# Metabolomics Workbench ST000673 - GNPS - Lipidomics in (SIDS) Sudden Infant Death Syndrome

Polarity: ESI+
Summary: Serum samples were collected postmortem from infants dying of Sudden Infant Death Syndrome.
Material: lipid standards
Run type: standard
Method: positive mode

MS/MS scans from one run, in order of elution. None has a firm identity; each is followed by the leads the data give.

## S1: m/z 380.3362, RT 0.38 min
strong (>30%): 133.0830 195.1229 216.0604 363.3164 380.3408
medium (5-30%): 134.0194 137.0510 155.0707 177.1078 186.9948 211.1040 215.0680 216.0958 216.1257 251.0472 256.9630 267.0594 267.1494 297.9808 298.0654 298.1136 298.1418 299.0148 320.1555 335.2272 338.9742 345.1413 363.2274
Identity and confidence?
Tentatively 3,6,9,12-Tetraoxatetracosan-1-ol, CCCCCCCCCCCCOCCOCCOCCOCCO or a related isomer (C20H42O5, [M+NH4]+).

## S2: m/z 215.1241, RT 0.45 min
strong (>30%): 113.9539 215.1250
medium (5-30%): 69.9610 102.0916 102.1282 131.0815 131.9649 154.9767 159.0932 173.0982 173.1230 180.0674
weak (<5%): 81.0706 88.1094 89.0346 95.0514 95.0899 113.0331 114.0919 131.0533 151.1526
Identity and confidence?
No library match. Formula: undetermined.

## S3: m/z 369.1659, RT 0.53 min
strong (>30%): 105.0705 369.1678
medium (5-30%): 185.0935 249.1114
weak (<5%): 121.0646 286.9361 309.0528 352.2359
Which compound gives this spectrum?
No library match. Formula candidates: C15H30O8P+ (70% of fragment height). By mass alone: 105.0705 C8H9+.

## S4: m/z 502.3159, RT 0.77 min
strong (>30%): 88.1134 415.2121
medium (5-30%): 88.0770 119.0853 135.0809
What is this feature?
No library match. Formula: undetermined. By mass alone: 135.0809 C9H11O+, 119.0853 C9H11+.

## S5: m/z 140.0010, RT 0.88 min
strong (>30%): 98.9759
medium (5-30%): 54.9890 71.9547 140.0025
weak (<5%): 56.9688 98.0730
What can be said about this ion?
Reads as inorganic or metal-containing ion. Estimated probability 0.80.

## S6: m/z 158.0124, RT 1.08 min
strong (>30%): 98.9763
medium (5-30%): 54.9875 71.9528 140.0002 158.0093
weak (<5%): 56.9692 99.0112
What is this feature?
Reads as inorganic or metal-containing ion. Estimated probability 0.80.

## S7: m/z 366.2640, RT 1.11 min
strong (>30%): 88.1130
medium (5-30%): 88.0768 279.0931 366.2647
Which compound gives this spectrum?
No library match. Formula candidates: C21H36NO4+ (49% of fragment height). If right, neutral C21H35NO4, [M+H]+. By mass alone: 88.1130 C5H14N+.

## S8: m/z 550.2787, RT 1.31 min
strong (>30%): 119.0852 [C9H11+] 533.2509 [C32H37O7+ (NH3 lost)] 550.2768 [C32H40NO7+ (precursor)]
medium (5-30%): 265.1031 399.1766
weak (<5%): 119.0492
What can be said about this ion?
Best ion formula, uncertain: C32H40NO7+. Estimated probability 0.58.

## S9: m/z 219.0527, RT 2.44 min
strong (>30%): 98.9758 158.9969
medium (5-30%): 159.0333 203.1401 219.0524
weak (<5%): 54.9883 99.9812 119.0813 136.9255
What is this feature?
Reads as metal adduct ion. Estimated probability 0.60.

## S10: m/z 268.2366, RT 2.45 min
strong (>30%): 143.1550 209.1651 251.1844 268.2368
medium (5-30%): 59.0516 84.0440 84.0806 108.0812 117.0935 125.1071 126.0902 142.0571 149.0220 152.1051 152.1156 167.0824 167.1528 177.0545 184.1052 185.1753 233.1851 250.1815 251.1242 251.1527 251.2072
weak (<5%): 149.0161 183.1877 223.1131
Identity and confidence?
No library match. Formula: undetermined. By mass alone: 143.1550 C8H19N2+, 125.1071 C7H13N2+, 84.0806 C5H10N+, 84.0440 C4H6NO+. Possible markers: 84.0806 (lysine or pipecolate immonium).

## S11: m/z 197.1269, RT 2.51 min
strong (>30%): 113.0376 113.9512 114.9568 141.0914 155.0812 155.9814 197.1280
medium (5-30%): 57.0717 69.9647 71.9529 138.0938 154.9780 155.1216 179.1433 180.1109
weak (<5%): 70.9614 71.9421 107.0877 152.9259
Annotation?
Likely formula C10H16N2O2 ([M+H]+, ion C10H17N2O2+).

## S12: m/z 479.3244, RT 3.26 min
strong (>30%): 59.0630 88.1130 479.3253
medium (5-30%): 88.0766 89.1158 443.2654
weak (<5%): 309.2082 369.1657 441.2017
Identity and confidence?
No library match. Formula: undetermined. By mass alone: 88.1130 C5H14N+, 88.0766 C4H10NO+.

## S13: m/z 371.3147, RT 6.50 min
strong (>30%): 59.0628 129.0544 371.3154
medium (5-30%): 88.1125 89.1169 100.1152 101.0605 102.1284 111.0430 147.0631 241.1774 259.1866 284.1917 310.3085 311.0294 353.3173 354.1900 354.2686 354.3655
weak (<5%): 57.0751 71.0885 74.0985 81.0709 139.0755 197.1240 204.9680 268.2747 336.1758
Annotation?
Best ion formula, uncertain: C22H43O4+.

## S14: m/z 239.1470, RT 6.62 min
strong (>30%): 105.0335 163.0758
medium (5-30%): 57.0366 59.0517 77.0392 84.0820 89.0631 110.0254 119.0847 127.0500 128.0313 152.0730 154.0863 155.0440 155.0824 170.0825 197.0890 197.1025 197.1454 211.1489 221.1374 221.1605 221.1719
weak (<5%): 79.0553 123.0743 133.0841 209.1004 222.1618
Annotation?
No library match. Formula: undetermined. By mass alone: 119.0847 C9H11+, 77.0392 C6H5+.

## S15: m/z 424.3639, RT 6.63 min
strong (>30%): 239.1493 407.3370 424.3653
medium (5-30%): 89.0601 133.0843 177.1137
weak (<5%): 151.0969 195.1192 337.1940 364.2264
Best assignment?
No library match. Formula: undetermined. Mass differences fit NH3 to 407.3370. By mass alone: 89.0601 C4H9O2+.

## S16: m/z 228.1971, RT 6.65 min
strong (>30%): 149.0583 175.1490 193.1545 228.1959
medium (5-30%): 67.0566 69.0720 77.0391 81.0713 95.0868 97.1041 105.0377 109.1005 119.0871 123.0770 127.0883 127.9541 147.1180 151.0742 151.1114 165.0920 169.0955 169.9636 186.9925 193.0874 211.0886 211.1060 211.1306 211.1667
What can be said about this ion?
Best ion formula, uncertain: C13H26NO2+. This spectrum alone may not be enough to confirm it.

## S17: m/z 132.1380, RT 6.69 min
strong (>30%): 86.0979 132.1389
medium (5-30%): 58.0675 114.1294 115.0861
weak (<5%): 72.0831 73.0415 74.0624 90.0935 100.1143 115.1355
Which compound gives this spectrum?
Best ion formula, uncertain: C7H18NO+. This spectrum alone may not be enough to confirm it.

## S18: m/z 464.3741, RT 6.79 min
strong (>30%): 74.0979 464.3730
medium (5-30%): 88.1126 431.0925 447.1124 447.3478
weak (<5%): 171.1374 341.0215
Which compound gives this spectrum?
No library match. Formula: undetermined. Mass differences fit NH3 to 447.3478. By mass alone: 88.1126 C5H14N+.

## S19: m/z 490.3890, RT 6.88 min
strong (>30%): 100.1127 [C6H14N+] 490.3882 [C30H52NO4+ (precursor)]
medium (5-30%): 391.2856 [C24H39O4+ (C6H13N lost)]
weak (<5%): 83.0868 88.1114 [C5H14N+] 149.0216 473.3630 [C30H49O4+ (NH3 lost)]
Annotation?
Likely formula C30H51NO4 ([M+H]+, ion C30H52NO4+). Estimated probability 0.87.
